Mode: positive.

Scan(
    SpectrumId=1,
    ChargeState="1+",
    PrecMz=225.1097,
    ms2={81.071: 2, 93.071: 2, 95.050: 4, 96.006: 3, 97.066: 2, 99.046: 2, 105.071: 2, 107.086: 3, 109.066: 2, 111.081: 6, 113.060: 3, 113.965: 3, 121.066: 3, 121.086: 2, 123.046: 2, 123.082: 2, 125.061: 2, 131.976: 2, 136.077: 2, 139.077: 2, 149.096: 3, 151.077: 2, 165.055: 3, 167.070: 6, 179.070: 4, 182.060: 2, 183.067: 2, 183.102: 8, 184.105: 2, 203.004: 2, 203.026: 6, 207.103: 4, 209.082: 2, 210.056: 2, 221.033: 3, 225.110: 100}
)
Low-mass fragments fit 121.086 C5H13O3+, 113.060 C6H9O2+, 111.081 C7H11O+. Retention time: 58 s.

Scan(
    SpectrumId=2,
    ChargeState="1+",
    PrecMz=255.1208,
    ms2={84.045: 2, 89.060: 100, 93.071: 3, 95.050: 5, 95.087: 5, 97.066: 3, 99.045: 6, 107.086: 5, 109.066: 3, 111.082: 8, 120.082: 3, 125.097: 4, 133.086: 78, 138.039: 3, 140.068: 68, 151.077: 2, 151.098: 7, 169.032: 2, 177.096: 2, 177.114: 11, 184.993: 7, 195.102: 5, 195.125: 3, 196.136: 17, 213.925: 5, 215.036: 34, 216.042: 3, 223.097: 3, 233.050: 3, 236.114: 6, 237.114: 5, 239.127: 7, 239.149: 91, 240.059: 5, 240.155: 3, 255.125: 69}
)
Low-mass fragments fit 133.086 C6H13O3+, 89.060 C4H9O2+. Possible markers: 133.086 (polyethylene glycol unit), 89.060 (polyethylene glycol unit). Retention time: 59 s.

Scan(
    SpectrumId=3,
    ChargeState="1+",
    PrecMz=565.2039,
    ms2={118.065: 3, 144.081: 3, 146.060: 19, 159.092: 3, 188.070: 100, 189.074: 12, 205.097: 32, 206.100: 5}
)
Ranked ion formulas (unconfirmed): C27H37N2O7S2+, score 0.32. Retention time: 59 s.

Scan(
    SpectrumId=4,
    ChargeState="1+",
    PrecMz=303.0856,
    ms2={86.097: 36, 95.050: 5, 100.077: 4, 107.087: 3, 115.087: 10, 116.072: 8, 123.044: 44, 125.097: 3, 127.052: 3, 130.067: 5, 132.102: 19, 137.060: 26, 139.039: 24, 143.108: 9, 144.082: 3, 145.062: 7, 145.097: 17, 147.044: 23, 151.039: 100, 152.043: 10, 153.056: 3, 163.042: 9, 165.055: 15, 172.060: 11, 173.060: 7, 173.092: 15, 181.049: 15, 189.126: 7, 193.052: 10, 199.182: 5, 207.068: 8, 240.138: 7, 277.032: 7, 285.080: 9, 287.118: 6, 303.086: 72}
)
Low-mass fragments fit 173.092 C7H13N2O3+, 145.097 C6H13N2O2+, 139.039 C7H7O3+, 132.102 C6H14NO2+, 123.044 C7H7O2+, 115.087 C5H11N2O+, 86.097 C5H12N+. Possible markers: 86.097 (leucine or isoleucine immonium). Retention time: 61 s.

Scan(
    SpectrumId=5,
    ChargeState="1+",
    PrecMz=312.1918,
    ms2={81.071: 1, 83.061: 1, 84.046: 1, 95.062: 3, 95.087: 1, 97.066: 1, 97.102: 2, 104.054: 1, 110.072: (35, "C5H8N3+"), 111.076: 2, 112.087: (4, "C5H10N3+"), 114.093: 3, 116.072: 4, 121.041: 1, 125.097: 2, 136.076: (6, "C8H10NO+"), 137.098: 1, 139.052: 1, 143.108: 3, 151.040: 1, 156.077: (17, "C6H10N3O2+"), 171.151: 1, 183.099: 8, 199.067: 2, 217.075: 5, 219.073: 1, 249.043: 1, 251.179: 1, 266.186: (34, "C14H24N3O2+"), 267.051: 6, 267.191: 6, 268.205: 2, 285.080: 2, 303.091: 1, 308.903: 1, 312.192: (100, "C15H26N3O4+ (precursor)")}
)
Ion C15H26N3O4+, likely [M+H]+ of C15H25N3O4; structure open. Estimated probability 0.78. Retention time: 61 s.

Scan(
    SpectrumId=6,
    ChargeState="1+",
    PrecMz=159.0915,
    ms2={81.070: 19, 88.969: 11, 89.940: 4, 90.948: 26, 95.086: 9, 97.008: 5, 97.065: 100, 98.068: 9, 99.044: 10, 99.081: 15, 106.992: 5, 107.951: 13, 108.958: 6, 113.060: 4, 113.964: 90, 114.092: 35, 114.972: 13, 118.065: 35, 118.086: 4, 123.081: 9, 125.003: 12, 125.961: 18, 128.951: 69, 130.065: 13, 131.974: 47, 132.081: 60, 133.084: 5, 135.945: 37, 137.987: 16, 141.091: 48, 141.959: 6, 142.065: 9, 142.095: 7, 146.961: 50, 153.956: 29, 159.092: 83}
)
Ion formula C10H11N2+; adduct and structure open. This scan alone may not settle the call. Much of the strong signal is not assigned to this ion. Retention time: 62 s.

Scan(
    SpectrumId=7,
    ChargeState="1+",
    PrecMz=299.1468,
    ms2={81.071: 1, 84.082: 1, 85.030: 1, 86.098: 1, 89.061: 1, 93.071: 1, 95.050: 2, 95.087: 1, 97.030: 1, 99.045: 1, 107.087: 2, 114.093: 5, 115.088: 1, 116.072: 2, 121.066: 1, 123.043: 1, 125.097: (1, "C8H13O+"), 139.052: 1, 155.976: 1, 181.051: 1, 183.116: 1, 199.096: (1, "C10H15O4+"), 205.040: 2, 217.077: 1, 239.091: 2, 239.103: 2, 239.125: (22, "C11H20NaO4+"), 240.130: 3, 241.104: (9, "C10H18NaO5+"), 251.126: (1, "C12H20NaO4+"), 255.047: 1, 269.139: 1, 281.141: 7, 282.143: 2, 283.040: 2, 299.146: (100, "C13H24NaO6+ (precursor)")}
)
Ion formula probably C13H24NaO6+. This scan alone may not settle the call. Estimated probability 0.74. Retention time: 62 s.

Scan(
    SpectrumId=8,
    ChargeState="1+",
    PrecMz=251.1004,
    ms2={81.071: 1, 83.050: 1, 86.098: 1, 95.050: 1, 95.087: 1, 97.066: 1, 99.045: 1, 103.040: 1, 105.072: 1, 107.050: 1, 107.087: 6, 109.066: 1, 110.073: 2, 113.061: 1, 116.967: 1, 120.082: 3, 121.040: (8, "C6H5N2O+"), 125.096: (8, "C8H13O+"), 136.075: (2, "C8H10NO+"), 137.078: 2, 138.054: 1, 139.052: 1, 143.108: 2, 152.032: (18, "C5H7NNaO3+"), 163.098: 1, 166.086: (5, "C9H12NO2+"), 183.015: 2, 183.099: (3, "C8H16NaO3+"), 191.071: 1, 193.084: (4, "C9H14NaO3+"), 197.119: 1, 205.041: 1, 207.115: 1, 211.009: 2, 235.108: 25, 251.101: (100, "C10H16N2NaO4+ (precursor)")}
)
Ion C10H16N2NaO4+, likely [M+Na]+ of C10H16N2O4; structure open. This scan alone may not settle the call. Estimated probability 0.71. Retention time: 62 s.
Structure candidates for C10H16N2O4 [M+Na]+, most likely first: 3-(3,6-dioxo-5-propan-2-ylpiperazin-2-yl)propanoic acid, CC(C)C1NC(=O)C(CCC(=O)O)NC1=O (0.23); none of these (0.77)

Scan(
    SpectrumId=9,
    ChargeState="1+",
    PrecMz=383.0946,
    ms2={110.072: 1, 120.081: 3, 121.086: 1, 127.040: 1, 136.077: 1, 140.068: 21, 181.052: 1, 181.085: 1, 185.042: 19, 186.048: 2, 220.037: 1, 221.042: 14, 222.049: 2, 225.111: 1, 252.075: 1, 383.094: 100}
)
Neutral losses: C6H10O5 to 221.042. Low-mass fragments fit 120.081 C8H10N+. Possible markers: 120.081 (phenylalanine immonium). Retention time: 63 s.

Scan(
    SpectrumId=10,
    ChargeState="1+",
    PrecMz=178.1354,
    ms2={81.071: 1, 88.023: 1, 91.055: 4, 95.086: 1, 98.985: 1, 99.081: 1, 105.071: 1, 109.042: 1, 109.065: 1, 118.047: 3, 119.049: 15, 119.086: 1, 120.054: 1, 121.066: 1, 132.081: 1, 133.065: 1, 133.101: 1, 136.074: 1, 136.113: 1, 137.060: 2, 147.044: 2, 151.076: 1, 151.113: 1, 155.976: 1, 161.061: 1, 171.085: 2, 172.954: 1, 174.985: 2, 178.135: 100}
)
Low-mass fragments fit 133.101 C10H13+, 132.081 C9H10N+, 121.066 C8H9O+, 99.081 C6H11O+, 91.055 C7H7+, 81.071 C6H9+. Possible markers: 91.055 (benzyl or tropylium). Retention time: 64 s.

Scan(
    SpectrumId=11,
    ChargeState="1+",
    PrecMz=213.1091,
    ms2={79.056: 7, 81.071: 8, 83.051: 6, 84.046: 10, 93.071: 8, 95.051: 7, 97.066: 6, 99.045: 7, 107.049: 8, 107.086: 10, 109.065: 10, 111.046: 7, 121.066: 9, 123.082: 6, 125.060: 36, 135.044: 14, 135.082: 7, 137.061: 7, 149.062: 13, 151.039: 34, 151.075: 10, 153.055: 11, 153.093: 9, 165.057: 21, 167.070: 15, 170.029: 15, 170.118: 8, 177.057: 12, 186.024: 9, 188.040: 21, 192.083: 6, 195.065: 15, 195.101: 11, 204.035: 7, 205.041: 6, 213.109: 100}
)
Ion formula probably C9H18NaO4+. Retention time: 64 s.

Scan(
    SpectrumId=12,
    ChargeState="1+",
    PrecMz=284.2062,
    ms2={81.071: 3, 84.082: 3, 86.097: 3, 89.060: (58, "C4H9O2+"), 93.071: 3, 95.050: 6, 95.087: 5, 97.029: 3, 97.066: 3, 107.086: 3, 109.066: 4, 110.072: 6, 114.092: 8, 115.088: 11, 116.072: 9, 118.087: 3, 123.082: 3, 133.086: (44, "C6H13O3+"), 151.098: 5, 156.078: 7, 173.094: 3, 179.989: 3, 216.993: 4, 225.113: 11, 239.034: 3, 239.126: 6, 239.149: (100, "C10H23O6+"), 240.156: 16, 240.236: 10, 245.073: 3, 249.153: 4, 257.085: 4, 267.125: 12, 267.161: 23, 268.163: 3, 279.015: 5}
)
Ion C12H30NO6+, likely [M+NH4]+ of C12H26O6; structure open. Likely class: Organooxygen compounds. This scan alone may not settle the call. Estimated probability 0.86. Retention time: 66 s.
Structure candidates for C12H26O6 [M+NH4]+, most likely first: 3,6,9,12,15-Pentaoxaheptadecan-1-ol, CCOCCOCCOCCOCCOCCO (0.49); none of these (0.51)

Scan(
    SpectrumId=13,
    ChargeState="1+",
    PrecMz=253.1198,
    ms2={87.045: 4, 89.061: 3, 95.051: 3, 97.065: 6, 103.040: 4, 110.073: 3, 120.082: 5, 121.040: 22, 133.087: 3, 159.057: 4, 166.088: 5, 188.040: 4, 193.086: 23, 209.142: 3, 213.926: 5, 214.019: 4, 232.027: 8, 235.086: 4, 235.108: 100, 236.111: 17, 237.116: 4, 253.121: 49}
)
Ion formula probably C15H18NaO2+. Another ion of the same compound would help confirm this. Retention time: 68 s.

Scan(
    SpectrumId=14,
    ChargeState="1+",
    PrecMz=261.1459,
    ms2={84.045: (37, "C4H6NO+"), 84.081: 3, 86.061: 3, 86.097: (100, "C5H12N+"), 87.100: 6, 102.055: 2, 130.050: (17, "C5H8NO3+"), 132.102: (74, "C6H14NO2+"), 133.105: 6, 142.050: 3, 144.081: 3, 150.058: 4, 159.091: 3, 167.081: 3, 169.086: 3, 198.112: (18, "C10H16NO3+"), 199.115: 3, 213.087: 2, 244.118: (14, "C11H18NO5+"), 245.091: 5, 245.120: 3}
)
[M+H]+ of C11H20N2O5; a weak lead is gamma-Glutamylleucine, CC(C)CC(NC(=O)CCC(N)C(=O)O)C(=O)O or something close to it. Estimated probability 0.66. Retention time: 68 s.
Structure candidates for C11H20N2O5 [M+H]+, most likely first: gamma-Glutamylleucine, CC(C)CC(NC(=O)CCC(N)C(=O)O)C(=O)O (0.38); gamma-Glu-Ile, CCC(C)C(NC(=O)CCC(N)C(=O)O)C(=O)O (0.11); 2-[[(4S)-4-amino-4-carboxybutanoyl]amino]hexanoic acid, CCCCC(NC(=O)CCC(N)C(=O)O)C(=O)O (0.03); none of these (0.48)

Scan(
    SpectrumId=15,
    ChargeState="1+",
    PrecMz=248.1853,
    ms2={81.071: 3, 85.066: 10, 95.050: 2, 95.087: 2, 97.066: 3, 107.087: 3, 109.066: 3, 111.082: 9, 113.036: 3, 115.088: 7, 123.082: 3, 124.088: 7, 135.082: 2, 136.073: 100, 137.078: 3, 139.114: 2, 141.092: 5, 149.097: 3, 153.093: 2, 155.108: 3, 167.107: (17, "C10H15O2+"), 181.086: 3, 185.117: (12, "C10H17O3+"), 197.119: 3, 208.944: 2, 224.930: 7, 226.958: 7, 231.101: 2}
)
Ion formula probably C12H26NO4+. Estimated probability 0.56. Retention time: 69 s.

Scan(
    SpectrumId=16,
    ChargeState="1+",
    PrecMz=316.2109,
    ms2={81.071: 3, 84.045: 3, 84.081: (27, "C5H10N+"), 85.066: (5, "C5H9O+"), 86.097: (27, "C5H12N+"), 87.045: 4, 95.050: 3, 97.066: 4, 99.045: (4, "C5H7O2+"), 102.092: 3, 104.108: 4, 113.072: 3, 115.088: 9, 116.072: 8, 123.082: 4, 123.118: 5, 129.103: 6, 130.088: 11, 132.104: 19, 139.040: 4, 141.093: 11, 143.119: 2, 147.114: 5, 149.061: 3, 155.071: 3, 159.067: (13, "C10H9NO+•"), 165.057: 4, 176.092: (21, "C7H14NO4+"), 181.086: 3, 186.078: 3, 216.123: (83, "C10H18NO4+"), 217.129: 12, 249.063: 4, 298.139: 3, 298.174: 3, 316.211: (100, "C16H30NO5+ (precursor)")}
)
Ion formula probably C16H30NO5+. Estimated probability 0.63. Retention time: 71 s.
Structure candidates for C16H29NO5 [M+H]+, most likely first: COC(=O)CCC(=O)OCCN1C(C)(C)CC(O)CC1(C)C (0.48); none of these (0.52)

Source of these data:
Listed for the study as a whole: Homo sapiens, environmental samples
Instrument: Orbitrap (Q-Exactive)
Study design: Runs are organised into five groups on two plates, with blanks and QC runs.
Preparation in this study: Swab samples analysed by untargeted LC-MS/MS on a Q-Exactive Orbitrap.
Sample: material: swab
Accession: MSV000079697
